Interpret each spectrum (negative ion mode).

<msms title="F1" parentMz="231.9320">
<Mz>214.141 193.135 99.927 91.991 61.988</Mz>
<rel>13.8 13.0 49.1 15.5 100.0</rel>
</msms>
Likely inorganic or metal-containing ion. This scan alone may not settle the call. Retention time: 2.0 min. Collision energy 53.

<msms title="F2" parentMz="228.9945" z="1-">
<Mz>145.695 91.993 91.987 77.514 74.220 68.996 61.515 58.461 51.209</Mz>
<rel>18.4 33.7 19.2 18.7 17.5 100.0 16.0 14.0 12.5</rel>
<ann>"" "" "" "" "" "CF3-" "" "" ""</ann>
</msms>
Ion formula C4H3F6O4-; adduct and structure open. Likely class: Organooxygen compounds. This scan alone may not settle the call. Retention time: 2.2 min. Collision energy 53.

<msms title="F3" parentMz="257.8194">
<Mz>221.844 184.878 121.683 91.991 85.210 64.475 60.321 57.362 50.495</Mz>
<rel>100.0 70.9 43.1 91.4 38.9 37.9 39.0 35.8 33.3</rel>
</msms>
Likely inorganic or metal-containing ion. This scan alone may not settle the call. Retention time: 2.2 min. Collision energy 53.

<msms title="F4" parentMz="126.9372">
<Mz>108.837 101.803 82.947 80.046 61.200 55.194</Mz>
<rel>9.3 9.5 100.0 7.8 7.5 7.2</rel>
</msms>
Likely inorganic or metal-containing ion. This scan alone may not settle the call. Retention time: 2.2 min. Collision energy 53.

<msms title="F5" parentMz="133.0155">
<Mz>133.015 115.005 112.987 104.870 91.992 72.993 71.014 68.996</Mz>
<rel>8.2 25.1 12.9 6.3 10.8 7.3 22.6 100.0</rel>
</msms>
No confident match or formula. The spectrum may be mixed. Retention time: 2.2 min. Collision energy 53.

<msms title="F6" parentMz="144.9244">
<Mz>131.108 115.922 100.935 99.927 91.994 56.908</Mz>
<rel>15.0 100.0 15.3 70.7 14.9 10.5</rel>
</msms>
Likely inorganic or metal-containing ion. Retention time: 2.3 min. Collision energy 53.

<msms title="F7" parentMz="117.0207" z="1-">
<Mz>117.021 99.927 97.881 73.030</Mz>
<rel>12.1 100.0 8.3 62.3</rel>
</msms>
Best ion formula, uncertain: C5HN4-. Another ion of the same compound would help confirm this. Retention time: 2.3 min. Collision energy 53.

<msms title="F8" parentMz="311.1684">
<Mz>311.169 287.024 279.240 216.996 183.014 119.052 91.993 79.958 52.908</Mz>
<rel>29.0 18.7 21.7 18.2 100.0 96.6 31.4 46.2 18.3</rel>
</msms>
Best ion formula, uncertain: C17H27O3S-. This scan alone may not settle the call. Retention time: 2.3 min. Collision energy 53.

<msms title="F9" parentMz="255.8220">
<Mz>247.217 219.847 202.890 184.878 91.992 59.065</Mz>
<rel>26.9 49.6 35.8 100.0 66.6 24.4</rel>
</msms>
Likely inorganic or metal-containing ion. Retention time: 2.3 min. Collision energy 53.

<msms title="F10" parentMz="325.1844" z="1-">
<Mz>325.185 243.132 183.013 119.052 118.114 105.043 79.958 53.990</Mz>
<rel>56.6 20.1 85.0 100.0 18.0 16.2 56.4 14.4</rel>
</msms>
Best ion formula, uncertain: C18H29O3S-. This scan alone may not settle the call. Retention time: 2.3 min. Collision energy 53.

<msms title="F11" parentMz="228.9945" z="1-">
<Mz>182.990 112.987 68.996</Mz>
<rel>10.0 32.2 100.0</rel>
<ann>"C3HF6O2- (CH2O2 lost)" "" "CF3-"</ann>
</msms>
Ion formula C4H3F6O4-; adduct and structure open. Likely class: Organooxygen compounds. Retention time: 2.4 min. Collision energy 53.

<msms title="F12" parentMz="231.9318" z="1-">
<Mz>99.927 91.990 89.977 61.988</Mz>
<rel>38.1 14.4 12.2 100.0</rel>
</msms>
Likely inorganic or metal-containing ion. This scan alone may not settle the call. Retention time: 2.4 min. Collision energy 53.

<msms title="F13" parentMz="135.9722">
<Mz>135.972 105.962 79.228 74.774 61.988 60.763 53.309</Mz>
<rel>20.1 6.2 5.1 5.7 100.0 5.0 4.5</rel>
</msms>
Likely inorganic or metal-containing ion. This scan alone may not settle the call. The spectrum may be mixed. Retention time: 2.4 min. Collision energy 53.

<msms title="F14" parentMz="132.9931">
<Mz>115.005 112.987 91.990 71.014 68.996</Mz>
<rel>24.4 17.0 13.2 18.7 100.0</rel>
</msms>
No annotation. The spectrum may be mixed. Retention time: 2.5 min. Collision energy 53.

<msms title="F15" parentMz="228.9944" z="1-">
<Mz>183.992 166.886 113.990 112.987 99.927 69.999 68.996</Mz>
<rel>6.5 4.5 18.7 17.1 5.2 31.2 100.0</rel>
<ann>"" "" "" "" "" "" "CF3-"</ann>
</msms>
Ion formula C4H3F6O4-; adduct and structure open. Likely class: Organooxygen compounds. This scan alone may not settle the call. Retention time: 2.5 min. Collision energy 53.

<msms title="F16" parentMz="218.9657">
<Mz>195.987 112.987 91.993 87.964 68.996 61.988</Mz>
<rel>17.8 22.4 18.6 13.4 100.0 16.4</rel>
<ann>"" "" "" "" "CF3-" ""</ann>
</msms>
Best ion formula, uncertain: C3H2ClF6O2-. Retention time: 2.5 min. Collision energy 53.

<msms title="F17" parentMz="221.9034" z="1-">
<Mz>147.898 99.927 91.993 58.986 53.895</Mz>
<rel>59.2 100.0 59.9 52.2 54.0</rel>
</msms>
Likely inorganic or metal-containing ion. Retention time: 2.5 min. Collision energy 53.

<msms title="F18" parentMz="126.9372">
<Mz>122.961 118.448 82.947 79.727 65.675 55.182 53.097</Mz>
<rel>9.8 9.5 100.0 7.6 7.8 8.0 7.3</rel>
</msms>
Likely inorganic or metal-containing ion. This scan alone may not settle the call. Retention time: 2.6 min. Collision energy 53.

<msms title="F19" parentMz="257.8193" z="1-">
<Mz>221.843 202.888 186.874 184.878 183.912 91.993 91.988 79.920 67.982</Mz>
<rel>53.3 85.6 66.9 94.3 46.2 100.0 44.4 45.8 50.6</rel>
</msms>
Likely inorganic or metal-containing ion. Retention time: 2.6 min. Collision energy 53.

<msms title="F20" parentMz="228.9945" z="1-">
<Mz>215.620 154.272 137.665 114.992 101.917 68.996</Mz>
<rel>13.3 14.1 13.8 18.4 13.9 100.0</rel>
<ann>"" "" "" "" "" "CF3-"</ann>
</msms>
Ion formula C4H3F6O4-; adduct and structure open. Likely class: Organooxygen compounds. This scan alone may not settle the call. Retention time: 2.6 min. Collision energy 53.

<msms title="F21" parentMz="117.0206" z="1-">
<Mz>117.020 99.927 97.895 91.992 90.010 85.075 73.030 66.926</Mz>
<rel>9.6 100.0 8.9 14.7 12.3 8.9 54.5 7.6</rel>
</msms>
Losses from the precursor: HCN to 90.010, CO2 to 73.030. Retention time: 2.7 min. Collision energy 53.

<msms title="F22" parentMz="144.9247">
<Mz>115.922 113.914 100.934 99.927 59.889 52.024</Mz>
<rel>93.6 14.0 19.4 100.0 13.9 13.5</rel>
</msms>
Likely inorganic or metal-containing ion. Retention time: 2.7 min. Collision energy 53.

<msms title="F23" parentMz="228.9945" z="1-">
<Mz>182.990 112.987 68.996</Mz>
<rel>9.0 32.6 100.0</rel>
<ann>"C3HF6O2- (CH2O2 lost)" "" "CF3-"</ann>
</msms>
Ion formula C4H3F6O4-; adduct and structure open. Likely class: Organooxygen compounds. Retention time: 2.7 min. Collision energy 53.

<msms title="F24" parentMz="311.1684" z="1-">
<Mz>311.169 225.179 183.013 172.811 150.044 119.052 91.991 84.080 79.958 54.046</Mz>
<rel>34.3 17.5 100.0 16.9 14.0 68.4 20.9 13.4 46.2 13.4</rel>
<ann>"C17H27O3S- (precursor)" "" "C8H7O3S-" "" "" "" "" "" "" ""</ann>
</msms>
Best ion formula, uncertain: C17H27O3S-. The call may need more than this one scan. Retention time: 2.8 min. Collision energy 53.
Ranked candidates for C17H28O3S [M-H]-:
  4-undecan-2-ylbenzenesulfonic acid, CCCCCCCCCC(C)c1ccc(S(=O)(=O)O)cc1 13%
  4-undecan-3-ylbenzenesulfonic acid, CCCCCCCCC(CC)c1ccc(S(=O)(=O)O)cc1 3%
  C11-LAS, CCCCCCC(CCCC)c1ccc(S(=O)(=O)O)cc1 3%
  not listed 81%

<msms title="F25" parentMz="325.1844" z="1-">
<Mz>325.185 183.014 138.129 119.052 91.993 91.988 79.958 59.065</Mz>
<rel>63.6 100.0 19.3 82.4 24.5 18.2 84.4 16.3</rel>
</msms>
Best ion formula, uncertain: C18H29O3S-. The call may need more than this one scan. Retention time: 2.8 min. Collision energy 53.

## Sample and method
Acquired on: Thermo Q Exactive Orbitrap
Run type: blank
Project: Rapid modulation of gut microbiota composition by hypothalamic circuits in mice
